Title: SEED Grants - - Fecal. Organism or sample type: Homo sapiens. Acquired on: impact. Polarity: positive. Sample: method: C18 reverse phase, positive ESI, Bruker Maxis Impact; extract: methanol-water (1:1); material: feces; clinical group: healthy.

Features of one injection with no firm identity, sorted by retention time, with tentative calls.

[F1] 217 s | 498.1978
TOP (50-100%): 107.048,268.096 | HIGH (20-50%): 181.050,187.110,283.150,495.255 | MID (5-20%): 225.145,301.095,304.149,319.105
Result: Fragments: 319.105 C13H19O9+, 283.150 C22H19+, 268.096 C16H14NO3+, 187.110 C13H15O+, 181.050 C9H9O4+, 107.048 C7H7O+. Ion formula probably C23H32NO11+. Confidence 0.69.

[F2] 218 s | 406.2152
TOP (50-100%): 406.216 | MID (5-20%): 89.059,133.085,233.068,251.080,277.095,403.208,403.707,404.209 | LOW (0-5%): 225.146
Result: Fragments with one fitting formula: 89.059 C4H9O2+. Possible markers: 89.059 (polyethylene glycol unit).

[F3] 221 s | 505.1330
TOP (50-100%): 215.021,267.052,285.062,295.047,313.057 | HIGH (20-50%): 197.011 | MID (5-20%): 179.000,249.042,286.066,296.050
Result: Tentative formulas, best first: C20H29N2O9S2+ (100% of fragment height).

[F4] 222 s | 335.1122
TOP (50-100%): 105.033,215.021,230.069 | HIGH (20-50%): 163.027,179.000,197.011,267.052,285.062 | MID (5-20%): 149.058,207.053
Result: Reads as metal adduct ion. Confidence 0.52.

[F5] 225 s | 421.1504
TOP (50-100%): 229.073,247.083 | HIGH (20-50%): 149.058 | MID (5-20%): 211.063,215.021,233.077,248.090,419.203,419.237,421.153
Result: Tentative formulas, best first: C22H21N4O5+ (82% of fragment height).

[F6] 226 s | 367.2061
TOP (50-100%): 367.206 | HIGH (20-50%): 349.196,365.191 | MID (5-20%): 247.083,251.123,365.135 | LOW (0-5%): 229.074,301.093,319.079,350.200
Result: Ion formula probably C18H32NaO6+. A better scan would help confirm this.

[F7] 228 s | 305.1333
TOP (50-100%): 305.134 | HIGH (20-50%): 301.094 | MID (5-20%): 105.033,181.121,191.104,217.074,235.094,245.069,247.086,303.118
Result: Ion formula probably C15H22NaO5+. A better scan would help confirm this.

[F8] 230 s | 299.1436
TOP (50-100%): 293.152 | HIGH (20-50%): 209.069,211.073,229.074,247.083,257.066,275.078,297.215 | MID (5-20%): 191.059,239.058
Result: Reads as metal adduct ion. Confidence 0.53.

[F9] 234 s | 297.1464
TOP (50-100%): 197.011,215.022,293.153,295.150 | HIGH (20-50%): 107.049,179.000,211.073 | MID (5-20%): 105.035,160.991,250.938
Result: Ion formula probably C19H21O3+. A better scan would help confirm this. Much of the strong signal is not assigned to this ion.

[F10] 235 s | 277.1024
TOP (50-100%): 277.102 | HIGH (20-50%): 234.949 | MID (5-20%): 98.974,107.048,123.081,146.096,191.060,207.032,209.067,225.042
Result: Reads as inorganic or metal-containing ion. A better scan would help confirm this. Confidence 0.68.

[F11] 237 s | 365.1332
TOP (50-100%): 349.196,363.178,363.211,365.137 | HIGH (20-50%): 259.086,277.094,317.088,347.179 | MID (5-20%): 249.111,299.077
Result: The ion is C20H22NaO5+. Another ion of the same compound would help confirm this.

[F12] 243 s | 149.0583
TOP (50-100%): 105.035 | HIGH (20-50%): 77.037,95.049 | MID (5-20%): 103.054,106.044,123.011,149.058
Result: Ion formula probably C9H9O2+. A better scan would help confirm this. Confidence 0.70.
Candidates, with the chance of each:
2-Hydroxyethyl benzoate, O=C(OCCO)c1ccccc1 as [M+H-H2O]+ 15%
Vinyl benzoate, C=COC(=O)c1ccccc1 as [M+H]+ 10%
none of these 75%

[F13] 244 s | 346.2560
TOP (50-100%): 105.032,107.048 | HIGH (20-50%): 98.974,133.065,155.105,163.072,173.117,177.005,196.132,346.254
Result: Ion formula probably C18H36NO5+. A better scan would help confirm this.

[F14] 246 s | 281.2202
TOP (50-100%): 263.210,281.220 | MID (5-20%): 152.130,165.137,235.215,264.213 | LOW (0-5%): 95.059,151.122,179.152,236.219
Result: Fragments: 263.210 C16H27N2O+, 235.215 C15H27N2+, 165.137 C10H17N2+. Ion formula probably C16H29N2O2+. Confidence 0.50.

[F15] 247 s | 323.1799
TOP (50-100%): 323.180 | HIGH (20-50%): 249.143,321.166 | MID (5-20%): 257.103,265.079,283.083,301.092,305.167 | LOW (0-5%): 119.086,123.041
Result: Ion formula probably C16H28NaO5+. A better scan would help confirm this.

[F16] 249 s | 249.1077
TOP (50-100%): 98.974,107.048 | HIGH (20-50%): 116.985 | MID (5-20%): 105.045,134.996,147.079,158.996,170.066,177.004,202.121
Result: Ion formula probably C12H18NaO4+. Another ion of the same compound would help confirm this. Much of the strong signal is not assigned to this ion.

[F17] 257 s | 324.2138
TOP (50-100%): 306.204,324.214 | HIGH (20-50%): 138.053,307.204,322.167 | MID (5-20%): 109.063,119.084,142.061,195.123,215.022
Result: Ion C18H30NO4+, likely [M+H]+ of C18H29NO4; structure open. A better scan would help confirm this. Confidence 0.90.

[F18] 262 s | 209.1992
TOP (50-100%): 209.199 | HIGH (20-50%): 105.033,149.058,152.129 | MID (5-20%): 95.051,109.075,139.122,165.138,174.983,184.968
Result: The ion is C13H25N2+. A better scan would help confirm this.

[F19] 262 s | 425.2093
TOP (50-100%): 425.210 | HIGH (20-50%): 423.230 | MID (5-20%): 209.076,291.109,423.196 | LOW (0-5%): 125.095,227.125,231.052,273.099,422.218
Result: Unassigned.

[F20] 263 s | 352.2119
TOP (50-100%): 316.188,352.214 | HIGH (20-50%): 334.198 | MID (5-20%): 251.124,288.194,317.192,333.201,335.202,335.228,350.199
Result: Ion formula probably C17H31NNaO5+. Another ion of the same compound would help confirm this. Confidence 0.62.

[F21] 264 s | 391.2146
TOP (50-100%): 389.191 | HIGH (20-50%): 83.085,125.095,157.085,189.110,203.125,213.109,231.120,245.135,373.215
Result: Ion formula probably C20H32NaO6+. Confidence 0.72.

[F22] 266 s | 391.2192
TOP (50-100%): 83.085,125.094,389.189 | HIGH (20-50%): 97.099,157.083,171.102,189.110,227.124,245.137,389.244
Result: Fragments with one fitting formula: 97.099 C7H13+, 83.085 C6H11+.

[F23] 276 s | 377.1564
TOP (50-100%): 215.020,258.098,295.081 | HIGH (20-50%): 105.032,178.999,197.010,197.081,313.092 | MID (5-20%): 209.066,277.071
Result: Tentative formulas, best first: C15H25N2O9+ (90% of fragment height); C16H29N2O4S2+ (100% of fragment height).

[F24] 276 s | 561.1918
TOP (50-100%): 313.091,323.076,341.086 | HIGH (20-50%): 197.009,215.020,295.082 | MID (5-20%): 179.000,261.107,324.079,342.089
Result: Tentative formulas, best first: C23H33N2O14+ (97% of fragment height); C27H33N2O9S+ (100% of fragment height).

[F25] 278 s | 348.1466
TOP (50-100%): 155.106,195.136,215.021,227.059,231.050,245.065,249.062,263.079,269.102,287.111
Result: Not annotated.

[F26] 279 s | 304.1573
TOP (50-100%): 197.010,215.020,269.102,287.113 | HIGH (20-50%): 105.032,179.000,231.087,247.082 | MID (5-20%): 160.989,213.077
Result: Likely calcium adduct ion: CaC16H26NO2+. Confidence 0.56.

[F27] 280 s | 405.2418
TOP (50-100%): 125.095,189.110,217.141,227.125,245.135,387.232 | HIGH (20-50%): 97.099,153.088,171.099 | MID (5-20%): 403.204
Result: Neutral losses: H2O to 387.232.

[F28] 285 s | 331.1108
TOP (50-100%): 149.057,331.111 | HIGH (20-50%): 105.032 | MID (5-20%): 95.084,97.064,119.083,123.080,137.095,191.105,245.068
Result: Tentative formulas, best first: C11H20N2NaO8+ (88% of fragment height).

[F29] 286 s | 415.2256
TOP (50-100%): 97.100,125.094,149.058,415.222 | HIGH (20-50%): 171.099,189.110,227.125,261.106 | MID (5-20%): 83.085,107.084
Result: Fragments with one fitting formula: 97.100 C7H13+, 83.085 C6H11+.

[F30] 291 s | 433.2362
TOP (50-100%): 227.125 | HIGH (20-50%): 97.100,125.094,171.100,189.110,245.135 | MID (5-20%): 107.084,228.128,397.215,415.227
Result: Neutral losses: H2O to 415.227, 2 H2O to 397.215. Fragments with one fitting formula: 97.100 C7H13+.

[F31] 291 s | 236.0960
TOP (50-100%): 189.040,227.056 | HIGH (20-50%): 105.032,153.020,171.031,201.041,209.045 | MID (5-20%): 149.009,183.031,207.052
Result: Likely calcium adduct ion: CaC11H18NO2+. Confidence 0.69.

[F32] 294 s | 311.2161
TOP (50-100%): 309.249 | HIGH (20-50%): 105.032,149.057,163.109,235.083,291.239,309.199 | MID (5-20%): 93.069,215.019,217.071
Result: No annotation.

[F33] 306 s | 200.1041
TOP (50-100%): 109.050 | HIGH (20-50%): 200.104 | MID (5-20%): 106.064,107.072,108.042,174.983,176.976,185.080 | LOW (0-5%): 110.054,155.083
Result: Ion formula probably C8H14N3O3+. A better scan would help confirm this. Confidence 0.73.

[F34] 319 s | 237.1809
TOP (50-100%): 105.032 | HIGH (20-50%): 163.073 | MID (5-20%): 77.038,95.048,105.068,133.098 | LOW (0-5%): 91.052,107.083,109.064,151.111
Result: Tentative formulas, best first: C10H25N2O4+ (63% of fragment height).
